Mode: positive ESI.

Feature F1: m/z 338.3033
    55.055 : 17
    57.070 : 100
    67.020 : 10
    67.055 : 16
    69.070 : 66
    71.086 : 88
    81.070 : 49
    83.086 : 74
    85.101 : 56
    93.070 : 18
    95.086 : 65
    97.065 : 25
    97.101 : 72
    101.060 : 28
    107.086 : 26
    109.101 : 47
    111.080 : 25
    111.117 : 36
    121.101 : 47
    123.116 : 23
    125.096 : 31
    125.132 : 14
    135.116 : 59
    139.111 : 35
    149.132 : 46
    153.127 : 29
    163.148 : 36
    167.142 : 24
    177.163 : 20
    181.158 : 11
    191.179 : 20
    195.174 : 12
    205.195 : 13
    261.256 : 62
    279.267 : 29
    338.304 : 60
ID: Ion formula probably C21H40NO2+. (p = 0.87). Observed at 1441 s.
Peak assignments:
- 338.304 precursor
- 279.267 C19H35O+ loss of C2H5NO
- 261.256 C19H33+ loss of C2H7NO2
- 205.195 C15H25+ loss of C6H15NO2
- 195.174 C13H23O+ loss of C8H17NO
- 191.179 C14H23+ loss of C7H17NO2
- 181.158 C12H21O+ loss of C9H19NO
- 177.163 C13H21+ loss of C8H19NO2
- 167.142 C11H19O+ loss of C10H21NO
- 163.148 C12H19+ loss of C9H21NO2
- 153.127 C10H17O+ loss of C11H23NO
- 149.132 C11H17+ loss of C10H23NO2
- 139.111 C9H15O+ loss of C12H25NO
- 135.116 C10H15+
- 125.132 C9H17+
- 125.096 C8H13O+
- 123.116 C9H15+
- 121.101 C9H13+
- 111.117 C8H15+
- 111.080 C7H11O+
- 109.101 C8H13+
- 107.086 C8H11+
- 101.060 C5H9O2+
- 97.101 C7H13+
- 97.065 C6H9O+
- 95.086 C7H11+
- 93.070 C7H9+
- 85.101 C6H13+
- 83.086 C6H11+
- 81.070 C6H9+
- 71.086 C5H11+
- 69.070 C5H9+
- 67.055 C5H7+
- 57.070 C4H9+
- 55.055 C4H7+

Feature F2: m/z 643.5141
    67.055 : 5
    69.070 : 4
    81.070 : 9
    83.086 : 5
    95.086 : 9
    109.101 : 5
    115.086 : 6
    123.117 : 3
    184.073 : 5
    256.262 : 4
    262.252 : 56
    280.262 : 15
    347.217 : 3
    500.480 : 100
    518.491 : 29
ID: [M+H]+ of C36H71N2O5P; a weak lead is CCCCCCCCCC=CCCC=CC(O)C(COP(=O)(O)CCN)NC(=O)CCCCCCCCCCCCCCC or something close to it. Class: Sphingolipids. (p = 0.52). Observed at 1442 s.
Peak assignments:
- 518.491 C34H64NO2+ loss of C2H8NO3P
- 500.480 C34H62NO+ loss of C2H10NO4P
- 280.262 C18H34NO+
- 262.252 C18H32N+
- 184.073 C5H15NO4P+
- 115.086 C5H11N2O+
- 109.101 C8H13+
- 95.086 C7H11+
- 83.086 C6H11+
- 81.070 C6H9+
- 69.070 C5H9+
- 67.055 C5H7+
Chance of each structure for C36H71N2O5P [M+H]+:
- CCCCCCCCCC=CCCC=CC(O)C(COP(=O)(O)CCN)NC(=O)CCCCCCCCCCCCCCC 28%
- other 72%

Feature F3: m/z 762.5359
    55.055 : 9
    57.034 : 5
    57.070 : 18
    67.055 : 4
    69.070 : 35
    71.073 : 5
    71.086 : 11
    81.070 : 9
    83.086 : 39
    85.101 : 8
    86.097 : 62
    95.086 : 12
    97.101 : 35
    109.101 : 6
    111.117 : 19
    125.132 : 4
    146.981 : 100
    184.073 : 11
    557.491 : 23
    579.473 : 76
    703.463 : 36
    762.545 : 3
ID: Likely formula C42H78NO7P ([M+Na]+, ion C42H78NNaO7P+). Class: Glycerophospholipids. (p = 0.85). Observed at 1443 s.
Peak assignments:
- 762.545 precursor
- 146.981 C2H5NaO4P+
- 111.117 C8H15+
- 109.101 C8H13+
- 97.101 C7H13+
- 95.086 C7H11+
- 86.097 C5H12N+
- 85.101 C6H13+
- 83.086 C6H11+
- 81.070 C6H9+
- 71.086 C5H11+
- 69.070 C5H9+
- 67.055 C5H7+
- 57.070 C4H9+
- 57.034 C3H5O+
- 55.055 C4H7+

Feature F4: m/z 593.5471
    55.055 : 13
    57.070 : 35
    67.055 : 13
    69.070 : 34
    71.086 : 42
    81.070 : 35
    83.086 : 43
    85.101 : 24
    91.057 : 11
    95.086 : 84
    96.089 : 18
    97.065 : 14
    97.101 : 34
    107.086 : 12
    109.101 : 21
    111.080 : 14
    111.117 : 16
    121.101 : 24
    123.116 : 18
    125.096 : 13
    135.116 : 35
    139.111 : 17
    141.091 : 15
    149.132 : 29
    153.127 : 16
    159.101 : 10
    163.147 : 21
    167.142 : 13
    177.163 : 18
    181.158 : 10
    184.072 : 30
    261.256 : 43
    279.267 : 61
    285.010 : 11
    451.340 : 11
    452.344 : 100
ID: Small ions: 167.142 C11H19O+, 163.147 C12H19+, 149.132 C11H17+, 141.091 C8H13O2+, 135.116 C10H15+, 125.096 C8H13O+, 123.116 C9H15+, 121.101 C9H13+, 111.117 C8H15+, 111.080 C7H11O+, 109.101 C8H13+, 107.086 C8H11+, 97.101 C7H13+, 97.065 C6H9O+, 95.086 C7H11+, 85.101 C6H13+, 83.086 C6H11+, 81.070 C6H9+, 71.086 C5H11+, 69.070 C5H9+, 67.055 C5H7+, 55.055 C4H7+. Formula: undetermined. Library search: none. Observed at 1446 s.

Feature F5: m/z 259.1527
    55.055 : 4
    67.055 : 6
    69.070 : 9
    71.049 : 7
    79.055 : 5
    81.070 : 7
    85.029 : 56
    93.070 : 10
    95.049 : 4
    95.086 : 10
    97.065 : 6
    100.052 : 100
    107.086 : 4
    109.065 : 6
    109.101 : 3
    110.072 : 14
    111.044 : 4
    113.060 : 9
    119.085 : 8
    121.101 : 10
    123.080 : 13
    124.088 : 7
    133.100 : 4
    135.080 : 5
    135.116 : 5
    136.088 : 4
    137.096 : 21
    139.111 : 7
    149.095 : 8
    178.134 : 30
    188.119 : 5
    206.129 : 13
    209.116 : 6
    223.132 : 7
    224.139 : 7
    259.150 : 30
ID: Ion formula probably C13H23O5+. (p = 0.61). Observed at 1446 s.
Peak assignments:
- 223.132 C13H19O3+ loss of 2 H2O
- 209.116 C12H17O3+ loss of CH6O2
- 206.129 C13H18O2+•
- 178.134 C12H18O+•
- 149.095 C10H13O+ loss of C3H10O4
- 139.111 C9H15O+ loss of C4H8O4
- 137.096 C9H13O+ loss of C4H10O4
- 135.116 C10H15+ loss of C3H8O5
- 135.080 C9H11O+ loss of C4H12O4
- 133.100 C10H13+ loss of C3H10O5
- 123.080 C8H11O+ loss of C5H12O4
- 121.101 C9H13+ loss of C4H10O5
- 119.085 C9H11+ loss of C4H12O5
- 113.060 C6H9O2+ loss of C7H14O3
- 109.065 C7H9O+ loss of C6H14O4
- 107.086 C8H11+ loss of C5H12O5
- 97.065 C6H9O+ loss of C7H14O4
- 95.086 C7H11+ loss of C6H12O5
- 93.070 C7H9+ loss of C6H14O5
- 85.029 C4H5O2+ loss of C9H18O3
- 81.070 C6H9+ loss of C7H14O5
- 79.055 C6H7+ loss of C7H16O5
- 71.049 C4H7O+ loss of C9H16O4
- 69.070 C5H9+ loss of C8H14O5
- 67.055 C5H7+ loss of C8H16O5

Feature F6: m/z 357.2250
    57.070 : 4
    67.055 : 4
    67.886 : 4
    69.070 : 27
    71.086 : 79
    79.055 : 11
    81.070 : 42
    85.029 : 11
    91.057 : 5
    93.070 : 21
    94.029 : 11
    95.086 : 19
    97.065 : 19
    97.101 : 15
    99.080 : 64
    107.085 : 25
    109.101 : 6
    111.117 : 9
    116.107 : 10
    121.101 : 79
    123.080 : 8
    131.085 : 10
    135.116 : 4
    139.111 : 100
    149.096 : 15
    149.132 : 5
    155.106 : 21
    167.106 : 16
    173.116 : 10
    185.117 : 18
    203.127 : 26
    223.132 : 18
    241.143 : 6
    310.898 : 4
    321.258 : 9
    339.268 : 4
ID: Ion formula probably C19H33O6+. This spectrum alone may not be enough to confirm it. (p = 0.70). Observed at 1446 s.
Peak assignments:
- 241.143 C13H21O4+ loss of C6H12O2
- 223.132 C13H19O3+ loss of C6H14O3
- 203.127 C10H19O4+ loss of C9H14O2
- 185.117 C10H17O3+ loss of C9H16O3
- 173.116 C9H17O3+ loss of C10H16O3
- 167.106 C10H15O2+ loss of C9H18O4
- 155.106 C9H15O2+
- 149.132 C11H17+
- 149.096 C10H13O+
- 139.111 C9H15O+
- 135.116 C10H15+
- 131.085 C10H11+
- 123.080 C8H11O+
- 121.101 C9H13+
- 111.117 C8H15+
- 109.101 C8H13+
- 107.085 C8H11+
- 99.080 C6H11O+
- 97.101 C7H13+
- 97.065 C6H9O+
- 95.086 C7H11+
- 93.070 C7H9+
- 85.029 C4H5O2+
- 81.070 C6H9+
- 79.055 C6H7+
- 71.086 C5H11+
- 69.070 C5H9+
- 67.055 C5H7+
- 57.070 C4H9+

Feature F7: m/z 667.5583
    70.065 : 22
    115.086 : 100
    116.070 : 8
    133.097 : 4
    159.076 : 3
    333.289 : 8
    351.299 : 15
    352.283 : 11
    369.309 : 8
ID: Likely formula C39H74N2O6 ([M+H]+, ion C39H75N2O6+). (p = 0.87). Observed at 1447 s.
Peak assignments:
- 369.309 C21H41N2O3+
- 352.283 C21H38NO3+
- 351.299 C21H39N2O2+
- 333.289 C21H37N2O+
- 133.097 C5H13N2O2+
- 116.070 C5H10NO2+
- 115.086 C5H11N2O+
- 70.065 C4H8N+
Chance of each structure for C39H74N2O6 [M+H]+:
- CCCCCCC=CCCCCCCCC(O)CC(=O)OC(CCCCCCCCCCCCC)CC(=O)NC(CCCN)C(=O)O (in silico) 11%
- other 89%

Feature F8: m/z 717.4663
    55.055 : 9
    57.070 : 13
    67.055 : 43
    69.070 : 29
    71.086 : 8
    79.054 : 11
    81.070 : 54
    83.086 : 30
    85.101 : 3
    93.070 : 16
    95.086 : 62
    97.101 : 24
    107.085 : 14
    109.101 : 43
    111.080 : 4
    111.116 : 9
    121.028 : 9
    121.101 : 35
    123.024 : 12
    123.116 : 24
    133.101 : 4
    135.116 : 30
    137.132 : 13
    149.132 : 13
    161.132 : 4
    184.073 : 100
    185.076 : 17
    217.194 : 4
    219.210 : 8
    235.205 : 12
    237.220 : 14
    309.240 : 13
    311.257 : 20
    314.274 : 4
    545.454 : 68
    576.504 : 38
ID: Candidate ion formulas, none certain: C38H70O10P+, score 0.78; C40H65N2O9+, score 0.09. If right, neutral C38H69O10P, [M+H]+. Under C38H70O10P+: fragments: 545.454 C35H61O4+, 311.257 C19H35O3+, 237.220 C16H29O+, 235.205 C16H27O+, 219.210 C16H27+, 149.132 C11H17+, 137.132 C10H17+, 135.116 C10H15+, 133.101 C10H13+, 123.116 C9H15+, 121.101 C9H13+, 121.028 C7H5O2+, 111.116 C8H15+, 109.101 C8H13+, 107.085 C8H11+, 97.101 C7H13+, 95.086 C7H11+, 93.070 C7H9+, 83.086 C6H11+, 81.070 C6H9+, 79.054 C6H7+, 71.086 C5H11+, 69.070 C5H9+, 67.055 C5H7+, 57.070 C4H9+, 55.055 C4H7+. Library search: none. Observed at 1448 s.

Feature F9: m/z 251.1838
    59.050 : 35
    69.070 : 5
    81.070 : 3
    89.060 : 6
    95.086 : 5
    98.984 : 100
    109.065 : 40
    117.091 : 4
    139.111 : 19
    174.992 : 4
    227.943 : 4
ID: The ion is C12H27O5+. A better scan would help confirm this. Observed at 1448 s.

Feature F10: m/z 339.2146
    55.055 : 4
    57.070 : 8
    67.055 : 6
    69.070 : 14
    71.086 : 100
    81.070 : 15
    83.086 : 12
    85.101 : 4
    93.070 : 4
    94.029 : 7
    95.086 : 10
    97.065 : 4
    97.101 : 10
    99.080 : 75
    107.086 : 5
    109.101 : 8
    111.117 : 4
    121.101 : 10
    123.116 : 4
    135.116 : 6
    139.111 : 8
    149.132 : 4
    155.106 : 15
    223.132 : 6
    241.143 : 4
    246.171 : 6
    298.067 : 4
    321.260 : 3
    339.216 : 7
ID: Candidate ion formulas, none certain: C19H31O5+, score 0.80. Under C19H31O5+: peaks explained: 223.132 C13H19O3+, 155.106 C9H15O2+, 149.132 C11H17+, 139.111 C9H15O+, 135.116 C10H15+, 121.101 C9H13+, 109.101 C8H13+, 107.086 C8H11+, 99.080 C6H11O+, 97.101 C7H13+, 97.065 C6H9O+, 95.086 C7H11+, 93.070 C7H9+, 83.086 C6H11+, 81.070 C6H9+, 71.086 C5H11+, 69.070 C5H9+, 67.055 C5H7+, 57.070 C4H9+, 55.055 C4H7+. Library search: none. Observed at 1449 s.

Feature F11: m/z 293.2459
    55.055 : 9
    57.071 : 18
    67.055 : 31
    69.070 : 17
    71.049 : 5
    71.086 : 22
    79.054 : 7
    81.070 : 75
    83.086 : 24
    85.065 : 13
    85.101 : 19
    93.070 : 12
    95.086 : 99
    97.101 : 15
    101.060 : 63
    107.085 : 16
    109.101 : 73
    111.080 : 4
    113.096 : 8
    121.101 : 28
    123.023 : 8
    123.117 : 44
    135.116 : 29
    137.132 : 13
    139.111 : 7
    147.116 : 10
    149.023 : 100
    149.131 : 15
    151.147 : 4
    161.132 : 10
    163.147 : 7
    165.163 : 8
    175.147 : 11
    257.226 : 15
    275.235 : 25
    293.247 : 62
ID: The ion is C19H33O2+. (p = 1.00). Observed at 1450 s.
Peak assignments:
- 293.247 precursor
- 275.235 C19H31O+ loss of H2O
- 257.226 C19H29+ loss of 2 H2O
- 175.147 C13H19+ loss of C6H14O2
- 165.163 C12H21+ loss of C7H12O2
- 163.147 C12H19+ loss of C7H14O2
- 161.132 C12H17+ loss of C7H16O2
- 151.147 C11H19+ loss of C8H14O2
- 149.131 C11H17+ loss of C8H16O2
- 147.116 C11H15+ loss of C8H18O2
- 139.111 C9H15O+ loss of C10H18O
- 137.132 C10H17+ loss of C9H16O2
- 135.116 C10H15+ loss of C9H18O2
- 123.117 C9H15+ loss of C10H18O2
- 121.101 C9H13+ loss of C10H20O2
- 113.096 C7H13O+ loss of C12H20O
- 111.080 C7H11O+ loss of C12H22O
- 109.101 C8H13+ loss of C11H20O2
- 107.085 C8H11+ loss of C11H22O2
- 101.060 C5H9O2+ loss of C14H24
- 97.101 C7H13+ loss of C12H20O2
- 95.086 C7H11+ loss of C12H22O2
- 93.070 C7H9+
- 85.101 C6H13+
- 85.065 C5H9O+
- 83.086 C6H11+
- 81.070 C6H9+
- 79.054 C6H7+
- 71.086 C5H11+
- 71.049 C4H7O+
- 69.070 C5H9+
- 67.055 C5H7+
- 57.071 C4H9+
- 55.055 C4H7+

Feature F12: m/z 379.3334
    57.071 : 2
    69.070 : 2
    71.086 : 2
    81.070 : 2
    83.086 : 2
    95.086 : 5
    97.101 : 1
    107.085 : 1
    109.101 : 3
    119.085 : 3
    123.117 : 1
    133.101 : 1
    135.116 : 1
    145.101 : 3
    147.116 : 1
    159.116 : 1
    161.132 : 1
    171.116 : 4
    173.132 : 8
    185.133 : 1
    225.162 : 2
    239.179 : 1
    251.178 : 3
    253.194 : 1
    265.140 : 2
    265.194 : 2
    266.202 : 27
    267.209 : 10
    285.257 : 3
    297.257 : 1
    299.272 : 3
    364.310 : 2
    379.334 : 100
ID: Ion formula probably C28H43+. Class: Steroids and steroid derivatives. (p = 0.73). Observed at 1451 s.
Peak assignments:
- 379.334 precursor
- 299.272 C22H35+ loss of C6H8
- 285.257 C21H33+ loss of C7H10
- 267.209 C20H27+ loss of C8H16
- 266.202 C20H26+•
- 265.194 C20H25+ loss of C8H18
- 253.194 C19H25+ loss of C9H18
- 251.178 C19H23+ loss of C9H20
- 173.132 C13H17+
- 171.116 C13H15+
- 159.116 C12H15+
- 145.101 C11H13+
- 135.116 C10H15+
- 133.101 C10H13+
- 123.117 C9H15+
- 119.085 C9H11+
- 109.101 C8H13+
- 107.085 C8H11+
- 97.101 C7H13+
- 95.086 C7H11+
- 83.086 C6H11+
- 81.070 C6H9+
- 71.086 C5H11+
- 69.070 C5H9+
- 57.071 C4H9+

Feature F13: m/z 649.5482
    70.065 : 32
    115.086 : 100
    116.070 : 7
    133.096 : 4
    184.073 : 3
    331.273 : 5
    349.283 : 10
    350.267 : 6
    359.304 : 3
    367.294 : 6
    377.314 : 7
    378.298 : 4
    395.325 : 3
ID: [M+H]+ of C39H72N2O5; a weak lead is CCCCCCC=CCCCCCCCC(=O)OC(C=CCCCCCCCC)CCCCCCC(=O)NC(CCCN)C(=O)O or something close to it. Class: Carboxylic acids and derivatives. (p = 0.52). Observed at 1453 s.
Peak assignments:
- 378.298 C23H40NO3+
- 377.314 C23H41N2O2+
- 367.294 C21H39N2O3+
- 350.267 C21H36NO3+
- 349.283 C21H37N2O2+
- 331.273 C21H35N2O+
- 116.070 C5H10NO2+
- 115.086 C5H11N2O+
- 70.065 C4H8N+
Chance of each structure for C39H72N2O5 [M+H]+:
- CCCCCCC=CCCCCCCCC(=O)OC(C=CCCCCCCCC)CCCCCCC(=O)NC(CCCN)C(=O)O 15%
- other 85%

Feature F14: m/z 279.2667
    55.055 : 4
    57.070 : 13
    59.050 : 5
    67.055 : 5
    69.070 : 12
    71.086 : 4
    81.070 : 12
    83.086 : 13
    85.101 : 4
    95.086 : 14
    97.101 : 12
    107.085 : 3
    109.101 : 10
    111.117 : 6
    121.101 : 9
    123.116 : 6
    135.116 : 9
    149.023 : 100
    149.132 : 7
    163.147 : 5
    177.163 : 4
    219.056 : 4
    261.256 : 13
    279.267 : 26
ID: The ion is C19H35O+. (p = 1.00). Observed at 1454 s.
Peak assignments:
- 279.267 precursor
- 261.256 C19H33+ loss of H2O
- 163.147 C12H19+ loss of C7H16O
- 149.132 C11H17+ loss of C8H18O
- 135.116 C10H15+ loss of C9H20O
- 123.116 C9H15+ loss of C10H20O
- 121.101 C9H13+ loss of C10H22O
- 111.117 C8H15+ loss of C11H20O
- 109.101 C8H13+ loss of C11H22O
- 97.101 C7H13+ loss of C12H22O
- 95.086 C7H11+ loss of C12H24O
- 83.086 C6H11+ loss of C13H24O
- 81.070 C6H9+ loss of C13H26O
- 71.086 C5H11+
- 69.070 C5H9+
- 67.055 C5H7+
- 59.050 C3H7O+
- 57.070 C4H9+
- 55.055 C4H7+

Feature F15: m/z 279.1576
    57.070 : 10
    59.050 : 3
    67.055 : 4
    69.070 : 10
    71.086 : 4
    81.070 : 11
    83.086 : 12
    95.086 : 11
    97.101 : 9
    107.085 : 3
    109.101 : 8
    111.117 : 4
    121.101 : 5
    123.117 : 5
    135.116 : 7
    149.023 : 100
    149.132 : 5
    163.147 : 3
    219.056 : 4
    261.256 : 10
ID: Likely Dibutyl phthalate, CCCCOC(=O)c1ccccc1C(=O)OCCCC or a close isomer (C16H22O4, [M+H]+). Class: Benzene and substituted derivatives. (p = 0.81). Observed at 1454 s.
Peak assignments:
- 149.132 C11H17+ loss of C5H6O4
- 149.023 C8H5O3+ loss of C8H18O
- 135.116 C10H15+ loss of C6H8O4
- 123.117 C9H15+ loss of C7H8O4
- 121.101 C9H13+ loss of C7H10O4
- 109.101 C8H13+ loss of C8H10O4
- 97.101 C7H13+ loss of C9H10O4
- 95.086 C7H11+ loss of C9H12O4
- 83.086 C6H11+ loss of C10H12O4
- 81.070 C6H9+ loss of C10H14O4
- 71.086 C5H11+
- 69.070 C5H9+
- 57.070 C4H9+
Chance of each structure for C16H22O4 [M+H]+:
- Dibutyl phthalate, CCCCOC(=O)c1ccccc1C(=O)OCCCC 46%
- Diisobutyl phthalate, CC(C)COC(=O)c1ccccc1C(=O)OCC(C)C 5%
- other 49%

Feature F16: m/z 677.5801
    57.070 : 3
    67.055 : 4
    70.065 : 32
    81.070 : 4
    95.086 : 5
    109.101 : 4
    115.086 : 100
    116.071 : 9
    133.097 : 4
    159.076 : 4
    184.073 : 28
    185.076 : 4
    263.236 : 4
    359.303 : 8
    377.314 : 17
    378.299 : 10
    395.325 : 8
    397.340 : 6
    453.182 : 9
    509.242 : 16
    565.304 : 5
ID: [M+H]+ of C41H76N2O5; a weak lead is CCCC=CCC=CCCCCCCCC(=O)OC(CCCCCCCCCCC)CCCCCCCC(=O)NC(CCCN)C(=O)O or something close to it. (p = 0.53). Observed at 1455 s.
Peak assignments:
- 395.325 C23H43N2O3+
- 378.299 C23H40NO3+
- 377.314 C23H41N2O2+
- 184.073 C9H12O4+•
- 133.097 C5H13N2O2+
- 116.071 C5H10NO2+
- 115.086 C5H11N2O+
- 95.086 C7H11+
- 81.070 C6H9+
- 70.065 C4H8N+

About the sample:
Sample origin: Pseudovibrio ascidiaceicola
MS platform: Q Exactive Plus
Preparation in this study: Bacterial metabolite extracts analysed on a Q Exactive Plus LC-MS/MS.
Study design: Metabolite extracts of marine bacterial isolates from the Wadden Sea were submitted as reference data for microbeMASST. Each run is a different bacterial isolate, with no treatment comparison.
Material: bacterial metabolite extract
Setting: Wadden Sea isolate
Dataset: microbeMASST submission MPI Bremen
Keywords: Bacteria, Metabolite extract
